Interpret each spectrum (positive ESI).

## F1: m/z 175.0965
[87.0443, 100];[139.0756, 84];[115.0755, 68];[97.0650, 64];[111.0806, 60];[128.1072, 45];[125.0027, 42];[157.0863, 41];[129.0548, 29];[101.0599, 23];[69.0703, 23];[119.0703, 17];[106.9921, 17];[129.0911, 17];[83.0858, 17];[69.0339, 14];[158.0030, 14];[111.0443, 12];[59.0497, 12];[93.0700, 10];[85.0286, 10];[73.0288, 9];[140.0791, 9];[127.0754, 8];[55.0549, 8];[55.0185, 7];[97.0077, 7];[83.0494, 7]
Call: C8H15O4+; most likely C8H14O4 as [M+H]+. No structure assigned. Confidence 0.86. Observed at 30 s.
Peak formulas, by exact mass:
  157.0863: C8H13O3+ (loss of H2O)
  139.0756: C8H11O2+ (loss of 2 H2O)
  129.0911: C7H13O2+ (loss of CH2O2)
  129.0548: C6H9O3+ (loss of C2H6O)
  127.0754: C7H11O2+ (loss of CH4O2)
  119.0703: C5H11O3+ (loss of C3H4O)
  115.0755: C6H11O2+ (loss of C2H4O2)
  111.0806: C7H11O+ (loss of CH2O2 + H2O)
  111.0443: C6H7O2+ (loss of C2H8O2)
  101.0599: C5H9O2+ (loss of C3H6O2)
  97.0650: C6H9O+ (loss of C2H6O3)
  93.0700: C7H9+ (loss of CH6O4)
  87.0443: C4H7O2+ (loss of C4H8O2)
  85.0286: C4H5O2+ (loss of C4H10O2)
  83.0858: C6H11+ (loss of C2H4O4)
  83.0494: C5H7O+ (loss of C3H8O3)
  73.0288: C3H5O2+ (loss of C5H10O2)
  69.0703: C5H9+ (loss of C3H6O4)
  69.0339: C4H5O+ (loss of C4H10O3)
  59.0497: C3H7O+ (loss of C5H8O3)
  55.0549: C4H7+ (loss of C4H8O4)
  55.0185: C3H3O+ (loss of C5H12O3)

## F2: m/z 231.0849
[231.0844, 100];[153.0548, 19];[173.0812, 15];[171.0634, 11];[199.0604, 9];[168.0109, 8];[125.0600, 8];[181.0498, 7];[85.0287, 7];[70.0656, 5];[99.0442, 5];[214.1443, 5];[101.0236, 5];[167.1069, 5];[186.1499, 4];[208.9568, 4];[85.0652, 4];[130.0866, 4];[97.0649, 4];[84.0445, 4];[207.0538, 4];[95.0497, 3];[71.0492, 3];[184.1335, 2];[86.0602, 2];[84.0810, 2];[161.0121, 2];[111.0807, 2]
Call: Precursor loses C2H4O2 to 171.0634. By mass alone: 101.0236 C4H5O3+, 95.0497 C6H7O+, 86.0602 C4H8NO+, 85.0287 C4H5O2+, 84.0810 C5H10N+, 84.0445 C4H6NO+, 70.0656 C4H8N+. Commonly read as 84.0445 (glutamate or glutamine fragment), 70.0656 (proline immonium), though other structures fit. Observed at 31 s.

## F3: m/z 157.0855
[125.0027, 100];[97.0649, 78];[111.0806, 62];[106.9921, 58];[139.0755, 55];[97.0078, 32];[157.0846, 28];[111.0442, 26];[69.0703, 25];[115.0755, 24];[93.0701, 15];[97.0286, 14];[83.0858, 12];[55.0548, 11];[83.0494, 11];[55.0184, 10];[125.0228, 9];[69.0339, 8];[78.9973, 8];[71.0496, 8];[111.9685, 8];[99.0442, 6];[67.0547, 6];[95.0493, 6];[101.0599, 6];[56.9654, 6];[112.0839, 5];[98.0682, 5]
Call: C8H13O3+; most likely C8H12O3 as [M+H]+. No structure assigned. Confidence 0.76. Observed at 31 s.
Peak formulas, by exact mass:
  157.0846: C8H13O3+ precursor
  139.0755: C8H11O2+ (loss of H2O)
  115.0755: C6H11O2+ (loss of C2H2O)
  111.0806: C7H11O+ (loss of CH2O2)
  111.0442: C6H7O2+ (loss of C2H6O)
  101.0599: C5H9O2+ (loss of C3H4O)
  99.0442: C5H7O2+ (loss of C3H6O)
  97.0649: C6H9O+ (loss of C2H4O2)
  97.0286: C5H5O2+ (loss of C3H8O)
  95.0493: C6H7O+ (loss of C2H6O2)
  93.0701: C7H9+ (loss of CH2O2 + H2O)
  83.0858: C6H11+ (loss of C2H2O3)
  83.0494: C5H7O+ (loss of C3H6O2)
  71.0496: C4H7O+ (loss of C4H6O2)
  69.0703: C5H9+ (loss of C3H4O3)
  69.0339: C4H5O+ (loss of C4H8O2)
  67.0547: C5H7+ (loss of C3H6O3)
  55.0548: C4H7+ (loss of C4H6O3)
  55.0184: C3H3O+ (loss of C5H10O2)
Ranked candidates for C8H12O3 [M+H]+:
  6-(2-oxopropyl)oxan-2-one, CC(=O)CC1CCCC(=O)O1 (0.04)
  5-butanoyloxolan-2-one, CCCC(=O)C1CCC(=O)O1 (0.04)
  3-(3-oxobutyl)oxolan-2-one, CC(=O)CCC1CCOC1=O (0.03)
  something else (0.89)

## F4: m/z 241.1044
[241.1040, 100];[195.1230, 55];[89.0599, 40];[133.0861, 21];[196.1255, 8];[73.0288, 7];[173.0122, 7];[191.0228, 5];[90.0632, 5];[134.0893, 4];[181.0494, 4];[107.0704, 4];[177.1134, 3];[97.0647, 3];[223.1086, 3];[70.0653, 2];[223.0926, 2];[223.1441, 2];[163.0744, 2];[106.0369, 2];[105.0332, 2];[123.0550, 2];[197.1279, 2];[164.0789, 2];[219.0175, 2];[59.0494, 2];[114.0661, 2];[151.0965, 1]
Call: Tentative composition C10H18NaO5+. This ion alone may not settle the call. Observed at 31 s.

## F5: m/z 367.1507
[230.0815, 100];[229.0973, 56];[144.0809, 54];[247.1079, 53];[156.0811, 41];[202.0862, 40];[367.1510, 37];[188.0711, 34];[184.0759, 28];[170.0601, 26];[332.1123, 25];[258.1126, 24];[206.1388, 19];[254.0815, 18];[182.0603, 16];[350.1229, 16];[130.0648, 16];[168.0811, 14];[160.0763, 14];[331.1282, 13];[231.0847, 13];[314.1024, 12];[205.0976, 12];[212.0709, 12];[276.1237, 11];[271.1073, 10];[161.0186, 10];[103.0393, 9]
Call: Likely 1-beta-D-Glucopyranosyl-L-tryptophan, NC(Cc1cn(C2OC(CO)C(O)C(O)C2O)c2ccccc12)C(=O)O or a close isomer (C17H22N2O7, [M+H]+). Confidence 0.75. Observed at 30 s.
Peak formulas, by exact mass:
  367.1510: C17H23N2O7+ precursor
  350.1229: C17H20NO7+ (loss of NH3)
  332.1123: C17H18NO6+ (loss of H2O + NH3)
  331.1282: C17H19N2O5+ (loss of 2 H2O)
  314.1024: C17H16NO5+ (loss of 2 H2O + NH3)
  276.1237: C15H18NO4+ (loss of C2H5NO3)
  271.1073: C15H15N2O3+ (loss of C2H8O4)
  258.1126: C15H16NO3+ (loss of C2H7NO4)
  254.0815: C15H12NO3+ (loss of C2H11NO4)
  247.1079: C13H15N2O3+ (loss of C4H8O4)
  230.0815: C13H12NO3+ (loss of C4H11NO4)
  229.0973: C13H13N2O2+ (loss of C4H10O5)
  205.0976: C11H13N2O2+ (loss of C6H10O5)
  202.0862: C12H12NO2+ (loss of C5H11NO5)
  188.0711: C11H10NO2+ (loss of C6H13NO5)
  184.0759: C12H10NO+ (loss of C5H13NO6)
  182.0603: C12H8NO+ (loss of C5H15NO6)
  170.0601: C11H8NO+ (loss of C6H15NO6)
  168.0811: C12H10N+ (loss of C5H13NO7)
  161.0186: C4H5N2O5+
  160.0763: C10H10NO+
  156.0811: C11H10N+
  144.0809: C10H10N+
  130.0648: C9H8N+
  103.0393: C4H7O3+
Ranked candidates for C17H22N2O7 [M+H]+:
  Tryptophan 2-C-mannoside, NC(Cc1c(C2OC(CO)C(O)C(O)C2O)[nH]c2ccccc12)C(=O)O (0.30)
  O=C(O)C1Cc2c([nH]c3ccccc23)C(C(O)C(O)C(O)C(O)CO)N1 (0.12)
  1-beta-D-Glucopyranosyl-L-tryptophan, NC(Cc1cn(C2OC(CO)C(O)C(O)C2O)c2ccccc12)C(=O)O (0.10)
  something else (0.48)

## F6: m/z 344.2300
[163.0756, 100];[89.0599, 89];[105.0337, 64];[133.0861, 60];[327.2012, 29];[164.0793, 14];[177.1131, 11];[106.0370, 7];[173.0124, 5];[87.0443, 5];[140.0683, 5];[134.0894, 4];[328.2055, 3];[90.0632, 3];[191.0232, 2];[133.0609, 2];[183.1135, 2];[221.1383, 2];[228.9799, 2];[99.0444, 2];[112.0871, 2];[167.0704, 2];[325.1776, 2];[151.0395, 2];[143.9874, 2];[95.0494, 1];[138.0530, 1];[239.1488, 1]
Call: Likely heptaethylene glycol, OCCOCCOCCOCCOCCOCCOCCO (C14H30O8, [M+NH4]+). Class: Organooxygen compounds. Confidence 0.89. Observed at 29 s.
Peak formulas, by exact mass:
  327.2012: C14H31O8+ (loss of NH3)
  177.1131: C8H17O4+ (*CCOCCOCCOCCO)
  163.0756: C10H11O2+ (loss of C4H23NO6)
  133.0861: C6H13O3+ (*CCOCCOCCO)
  105.0337: C7H5O+
  89.0599: C4H9O2+ (*CCOCCO)
  87.0443: C4H7O2+
Ranked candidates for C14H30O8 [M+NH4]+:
  heptaethylene glycol, OCCOCCOCCOCCOCCOCCOCCO (0.89)
  something else (0.11)

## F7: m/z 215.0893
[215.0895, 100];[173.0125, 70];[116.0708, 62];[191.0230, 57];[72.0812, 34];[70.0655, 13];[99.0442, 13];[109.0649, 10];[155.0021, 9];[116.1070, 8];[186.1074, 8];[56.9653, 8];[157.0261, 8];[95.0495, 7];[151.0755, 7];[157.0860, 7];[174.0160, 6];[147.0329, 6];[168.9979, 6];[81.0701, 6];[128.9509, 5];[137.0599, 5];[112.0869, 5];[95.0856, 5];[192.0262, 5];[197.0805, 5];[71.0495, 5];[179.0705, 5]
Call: By mass alone: 72.0812 C4H10N+, 70.0655 C4H8N+. Commonly read as 70.0655 (proline immonium), though other structures fit. Observed at 30 s.

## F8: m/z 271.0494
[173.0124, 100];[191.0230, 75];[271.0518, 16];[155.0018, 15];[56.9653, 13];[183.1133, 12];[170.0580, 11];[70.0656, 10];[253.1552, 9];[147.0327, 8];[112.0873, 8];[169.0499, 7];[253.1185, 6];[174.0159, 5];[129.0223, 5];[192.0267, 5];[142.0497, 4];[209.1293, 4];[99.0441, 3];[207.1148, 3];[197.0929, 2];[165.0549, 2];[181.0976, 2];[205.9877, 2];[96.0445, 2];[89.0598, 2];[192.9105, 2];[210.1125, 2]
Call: Likely metal adduct ion. Confidence 0.67. Observed at 30 s.

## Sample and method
Organism or sample type: Homo sapiens
Instrument: Q Exactive
Sample metadata: material: feces; method: C18 reverse phase, positive ESI, Q Exactive; time: day 4; extract: ethanol-water (9:1)
Tags: SEED, untargeted metabolomics, fecal
